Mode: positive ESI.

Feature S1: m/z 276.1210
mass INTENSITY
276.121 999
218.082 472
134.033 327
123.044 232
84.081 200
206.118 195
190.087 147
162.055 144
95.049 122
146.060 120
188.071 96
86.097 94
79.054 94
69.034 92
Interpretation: C13H19NNaO4+; most likely C13H19NO4 as [M+Na]+. No structure assigned. Likely class: Phenols. Another ion of the same compound would help confirm this. Estimated probability 0.92. RT 84 s.
Annotated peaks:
  276.121: C13H19NNaO4+ precursor
  206.118: C12H16NO2+ (loss of CH3NaO2)
  190.087: C11H12NO2+ (loss of C2H7NaO2)
  188.071: C11H10NO2+ (loss of C2H9NaO2)
  162.055: C9H8NO2+ (loss of C4H11NaO2)
  146.060: C9H8NO+ (loss of C4H11NaO3)
  123.044: C7H7O2+ (loss of C6H12NNaO2)
  95.049: C6H7O+ (loss of C7H12NNaO3)
  86.097: C5H12N+ (loss of C8H7NaO4)
  84.081: C5H10N+ (loss of C8H9NaO4)
  79.054: C6H7+ (loss of C7H12NNaO4)
  69.034: C4H5O+

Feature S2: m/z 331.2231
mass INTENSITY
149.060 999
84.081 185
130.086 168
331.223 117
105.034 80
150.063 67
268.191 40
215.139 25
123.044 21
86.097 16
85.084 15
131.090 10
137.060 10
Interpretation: Best ion formula, uncertain: C16H31N2O5+. The call may need more than this one scan. Estimated probability 0.60. RT 86 s.
Structure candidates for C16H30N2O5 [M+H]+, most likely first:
  0.06 NC(CCCCNC(=O)CCCCCCCCC(=O)O)C(=O)O (in silico)
  0.04 NCCCCC(NC(=O)CCCCCCCCC(=O)O)C(=O)O (in silico)
  0.90 not listed
Annotated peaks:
  331.223: C16H31N2O5+ precursor
  149.060: C9H9O2+ (loss of C7H22N2O3)
  130.086: C6H12NO2+
  105.034: C7H5O+
  84.081: C5H10N+

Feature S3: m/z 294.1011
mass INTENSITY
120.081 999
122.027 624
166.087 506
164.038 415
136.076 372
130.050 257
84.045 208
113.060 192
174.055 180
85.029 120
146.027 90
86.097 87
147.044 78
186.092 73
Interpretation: Tentative formulas, best first: C11H20NO6S+ (91% of fragment height). The first would be C11H19NO6S as [M+H]+. Assuming C11H20NO6S+: fragment formulas: 174.055 C10H8NO2+, 166.087 C9H12NO2+, 164.038 C5H10NO3S+, 147.044 C9H7O2+, 146.027 C5H8NO2S+, 136.076 C8H10NO+, 130.050 C5H8NO3+, 122.027 C3H8NO2S+, 120.081 C8H10N+, 113.060 C6H9O2+, 86.097 C5H12N+, 85.029 C4H5O2+, 84.045 C4H6NO+. RT 97 s.

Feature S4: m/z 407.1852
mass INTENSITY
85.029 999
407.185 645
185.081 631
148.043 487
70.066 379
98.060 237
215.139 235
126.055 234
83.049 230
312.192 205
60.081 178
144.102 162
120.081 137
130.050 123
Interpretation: Tentative formulas, best first: C17H31N2O7S+ (92% of fragment height). Assuming C17H31N2O7S+: peaks explained: 215.139 C10H19N2O3+, 185.081 C9H13O4+, 148.043 C5H10NO2S+, 144.102 C7H14NO2+, 130.050 C5H8NO3+, 126.055 C6H8NO2+, 120.081 C8H10N+, 98.060 C5H8NO+, 85.029 C4H5O2+, 83.049 C5H7O+, 70.066 C4H8N+, 60.081 C3H10N+. RT 86 s.

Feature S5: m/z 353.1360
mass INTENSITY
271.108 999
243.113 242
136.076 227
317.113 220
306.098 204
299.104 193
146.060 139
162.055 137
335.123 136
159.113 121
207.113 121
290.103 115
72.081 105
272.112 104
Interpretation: Tentative formulas, best first: C17H17N6O3+ (77% of fragment height). Neutral losses: 3 H2O to 299.104. Fragments with one fitting formula: 159.113 C7H15N2O2+, 136.076 C8H10NO+, 72.081 C4H10N+. RT 98 s.

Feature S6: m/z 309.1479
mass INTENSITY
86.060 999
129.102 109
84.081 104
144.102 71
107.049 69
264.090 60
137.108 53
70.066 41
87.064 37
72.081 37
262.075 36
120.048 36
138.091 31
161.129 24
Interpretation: Tentative formulas, best first: C12H25N2O5S+ (80% of fragment height). Fragments with one fitting formula: 144.102 C7H14NO2+, 137.108 C8H13N2+, 129.102 C6H13N2O+, 107.049 C7H7O+, 86.060 C4H8NO+, 84.081 C5H10N+. RT 96 s.

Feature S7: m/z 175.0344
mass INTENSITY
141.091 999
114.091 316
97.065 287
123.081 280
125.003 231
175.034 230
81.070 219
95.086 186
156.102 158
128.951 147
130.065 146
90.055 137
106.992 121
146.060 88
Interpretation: Not annotated. RT 85 s.

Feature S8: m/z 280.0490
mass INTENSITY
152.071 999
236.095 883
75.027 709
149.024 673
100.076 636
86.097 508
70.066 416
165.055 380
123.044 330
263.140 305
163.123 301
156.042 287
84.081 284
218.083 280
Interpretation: Fragments with one fitting formula: 152.071 C8H10NO2+, 123.044 C7H7O2+, 100.076 C5H10NO+, 86.097 C5H12N+, 84.081 C5H10N+, 70.066 C4H8N+. RT 91 s.

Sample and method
Species: Mus musculus
Acquired on: Q Exactive
Study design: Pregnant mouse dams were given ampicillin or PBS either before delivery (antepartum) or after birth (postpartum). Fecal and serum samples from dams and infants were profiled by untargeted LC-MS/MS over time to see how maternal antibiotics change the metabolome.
Material: feces
Method: C18 positive mode DDA Q Exactive
Title: Maternal Infant Mouse Antibiotics
Repository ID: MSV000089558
